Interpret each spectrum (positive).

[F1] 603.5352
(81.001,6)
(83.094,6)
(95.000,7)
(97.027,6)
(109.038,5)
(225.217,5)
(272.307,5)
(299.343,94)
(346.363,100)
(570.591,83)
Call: Composition C39H71O4+; not identified further. This scan alone may not settle the call. Some main peaks are unassigned, so the spectrum may be mixed. RT = 30.3 min

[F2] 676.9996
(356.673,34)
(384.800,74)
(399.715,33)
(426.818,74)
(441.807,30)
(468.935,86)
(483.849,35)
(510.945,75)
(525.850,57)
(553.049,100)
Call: Likely inorganic or metal-containing ion. Confidence 0.65. RT = 30.3 min

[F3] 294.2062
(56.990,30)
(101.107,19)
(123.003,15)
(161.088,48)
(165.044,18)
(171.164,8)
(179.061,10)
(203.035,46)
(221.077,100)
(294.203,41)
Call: Best ion formula, uncertain: C17H28NO3+. Some main peaks are unassigned, so the spectrum may be mixed. RT = 30.2 min

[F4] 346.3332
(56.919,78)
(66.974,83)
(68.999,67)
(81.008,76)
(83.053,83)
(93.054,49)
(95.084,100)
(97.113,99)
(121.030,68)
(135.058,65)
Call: Formula: undetermined. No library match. RT = 30.3 min

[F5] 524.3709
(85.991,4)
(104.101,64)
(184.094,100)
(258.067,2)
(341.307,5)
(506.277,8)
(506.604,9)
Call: Composition C26H55NO7P+; not identified further. This scan alone may not settle the call. RT = 30.3 min

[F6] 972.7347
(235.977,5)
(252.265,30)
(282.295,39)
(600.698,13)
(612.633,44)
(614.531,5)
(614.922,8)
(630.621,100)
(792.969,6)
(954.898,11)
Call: Best ion formula, uncertain: C54H102NO13+. RT = 30.2 min

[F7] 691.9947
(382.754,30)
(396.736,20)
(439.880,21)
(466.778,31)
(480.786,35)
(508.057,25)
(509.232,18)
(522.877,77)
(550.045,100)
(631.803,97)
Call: Likely inorganic or metal-containing ion. Confidence 0.65. RT = 30.2 min

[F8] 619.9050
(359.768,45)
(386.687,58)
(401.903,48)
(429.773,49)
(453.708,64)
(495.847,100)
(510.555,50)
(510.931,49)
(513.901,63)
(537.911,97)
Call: Likely inorganic or metal-containing ion. Confidence 0.65. RT = 30.2 min

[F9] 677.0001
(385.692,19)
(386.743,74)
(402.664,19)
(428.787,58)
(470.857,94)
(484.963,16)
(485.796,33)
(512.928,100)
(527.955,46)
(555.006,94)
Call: Likely inorganic or metal-containing ion. Confidence 0.65. RT = 30.3 min

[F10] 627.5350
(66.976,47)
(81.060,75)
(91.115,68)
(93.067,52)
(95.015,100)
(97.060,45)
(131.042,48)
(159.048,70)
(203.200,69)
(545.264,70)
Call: Best ion formula, uncertain: C41H71O4+. This scan alone may not settle the call. RT = 30.2 min

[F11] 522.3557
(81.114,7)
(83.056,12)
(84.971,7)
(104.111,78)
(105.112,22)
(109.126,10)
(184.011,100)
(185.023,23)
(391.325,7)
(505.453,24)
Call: Best ion formula, uncertain: C26H53NO7P+. Some main peaks are unassigned, so the spectrum may be mixed. RT = 30.2 min

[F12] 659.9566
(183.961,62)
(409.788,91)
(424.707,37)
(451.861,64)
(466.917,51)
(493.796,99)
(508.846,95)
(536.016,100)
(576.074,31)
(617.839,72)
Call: Likely inorganic or metal-containing ion. Confidence 0.65. RT = 30.3 min

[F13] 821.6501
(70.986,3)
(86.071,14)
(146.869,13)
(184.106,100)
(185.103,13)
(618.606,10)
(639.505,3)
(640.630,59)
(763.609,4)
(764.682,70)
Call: Composition C46H91N2NaO6P+; not identified further. This scan alone may not settle the call. RT = 30.3 min

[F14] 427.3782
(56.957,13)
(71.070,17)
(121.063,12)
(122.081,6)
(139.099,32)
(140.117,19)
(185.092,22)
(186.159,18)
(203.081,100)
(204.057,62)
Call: Composition C26H51O4+; not identified further. This scan alone may not settle the call. Some main peaks are unassigned, so the spectrum may be mixed. RT = 30.3 min

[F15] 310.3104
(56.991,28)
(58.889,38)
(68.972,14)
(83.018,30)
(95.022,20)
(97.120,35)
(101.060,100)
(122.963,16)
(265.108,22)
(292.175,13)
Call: Best ion formula, uncertain: C20H40NO+. Some main peaks are unassigned, so the spectrum may be mixed. RT = 30.3 min

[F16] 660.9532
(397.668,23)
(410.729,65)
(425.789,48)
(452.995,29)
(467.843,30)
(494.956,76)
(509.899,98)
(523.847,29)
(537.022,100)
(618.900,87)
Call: Likely inorganic or metal-containing ion. Confidence 0.65. RT = 30.2 min

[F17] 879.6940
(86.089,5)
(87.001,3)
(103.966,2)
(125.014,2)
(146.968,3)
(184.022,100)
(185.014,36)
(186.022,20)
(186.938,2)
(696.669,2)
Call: Best ion formula, uncertain: C51H96N2O7P+. This scan alone may not settle the call. Some main peaks are unassigned, so the spectrum may be mixed. RT = 30.2 min

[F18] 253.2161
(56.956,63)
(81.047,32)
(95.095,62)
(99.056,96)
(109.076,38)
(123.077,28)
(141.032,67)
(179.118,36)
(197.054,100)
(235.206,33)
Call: Best ion formula, uncertain: C16H29O2+. Some main peaks are unassigned, so the spectrum may be mixed. RT = 30.2 min

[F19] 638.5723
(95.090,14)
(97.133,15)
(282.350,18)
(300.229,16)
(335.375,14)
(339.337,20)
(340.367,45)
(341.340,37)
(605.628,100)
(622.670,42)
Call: Best ion formula, uncertain: C39H76NO5+. Some main peaks are unassigned, so the spectrum may be mixed. RT = 30.3 min

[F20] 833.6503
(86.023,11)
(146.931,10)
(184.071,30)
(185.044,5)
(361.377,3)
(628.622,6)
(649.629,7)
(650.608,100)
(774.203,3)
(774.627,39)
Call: Ion C47H91N2NaO6P+, likely [M+Na]+ of C47H91N2O6P; structure open. Likely class: Sphingolipids. This scan alone may not settle the call. Confidence 0.89. RT = 30.3 min.
Peak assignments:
- 86.023 C3H4NO2+

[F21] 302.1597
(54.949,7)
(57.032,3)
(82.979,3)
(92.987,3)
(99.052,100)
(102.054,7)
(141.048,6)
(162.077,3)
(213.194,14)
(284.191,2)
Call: Composition C14H24NO6+; not identified further. This scan alone may not settle the call. RT = 30.2 min

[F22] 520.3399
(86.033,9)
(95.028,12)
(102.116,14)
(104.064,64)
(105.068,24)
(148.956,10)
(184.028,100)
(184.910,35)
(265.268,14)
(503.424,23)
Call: Best ion formula, uncertain: C26H51NO7P+. This scan alone may not settle the call. Some main peaks are unassigned, so the spectrum may be mixed. RT = 30.2 min

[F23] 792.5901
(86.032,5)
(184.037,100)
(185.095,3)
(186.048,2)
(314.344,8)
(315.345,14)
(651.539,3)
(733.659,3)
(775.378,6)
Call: Probably PC 38:4, C46H84NO8P, as [M+H-H2O]+. Confidence 0.79. RT = 30.2 min.
Peak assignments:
- 184.037 C4H11NO5P+

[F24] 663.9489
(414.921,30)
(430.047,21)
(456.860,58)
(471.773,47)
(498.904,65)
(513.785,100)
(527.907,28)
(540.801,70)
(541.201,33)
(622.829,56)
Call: Likely inorganic or metal-containing ion. Confidence 0.65. RT = 30.3 min

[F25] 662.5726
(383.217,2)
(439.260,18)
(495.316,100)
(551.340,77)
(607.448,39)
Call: Composition C41H76NO5+; not identified further. This scan alone may not settle the call. Some main peaks are unassigned, so the spectrum may be mixed. RT = 30.2 min

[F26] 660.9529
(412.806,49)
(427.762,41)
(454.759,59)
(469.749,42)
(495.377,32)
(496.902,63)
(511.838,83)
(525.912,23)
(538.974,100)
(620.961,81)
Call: Likely inorganic or metal-containing ion. Confidence 0.65. RT = 30.3 min

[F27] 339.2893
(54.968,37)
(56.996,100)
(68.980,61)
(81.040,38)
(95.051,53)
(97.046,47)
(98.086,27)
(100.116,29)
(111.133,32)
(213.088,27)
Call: Composition C21H39O3+; not identified further. This scan alone may not settle the call. Some main peaks are unassigned, so the spectrum may be mixed. RT = 30.2 min

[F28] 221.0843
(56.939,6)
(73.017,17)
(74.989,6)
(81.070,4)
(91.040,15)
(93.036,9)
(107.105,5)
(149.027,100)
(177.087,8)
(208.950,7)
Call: Best ion formula, uncertain: C9H17O4S+. Confidence 0.57. RT = 30.2 min.
Peak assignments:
- 74.989 C2H3OS+
- 81.070 C6H9+
- 93.036 C3H9OS+
- 149.027 C5H9O3S+ loss of C4H8O

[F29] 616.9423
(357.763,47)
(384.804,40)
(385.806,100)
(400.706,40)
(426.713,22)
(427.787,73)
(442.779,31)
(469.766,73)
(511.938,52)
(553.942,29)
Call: Likely inorganic or metal-containing ion. Confidence 0.65. RT = 30.3 min

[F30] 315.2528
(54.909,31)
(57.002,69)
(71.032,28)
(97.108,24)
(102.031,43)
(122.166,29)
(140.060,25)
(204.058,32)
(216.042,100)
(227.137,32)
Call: Formula: undetermined. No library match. RT = 30.2 min

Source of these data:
Sample origin: Homo sapiens
Instrument: Orbitrap Eclipse
Material: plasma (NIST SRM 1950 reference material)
Method: MS/MS in quadrupole linear ion trap
Dataset: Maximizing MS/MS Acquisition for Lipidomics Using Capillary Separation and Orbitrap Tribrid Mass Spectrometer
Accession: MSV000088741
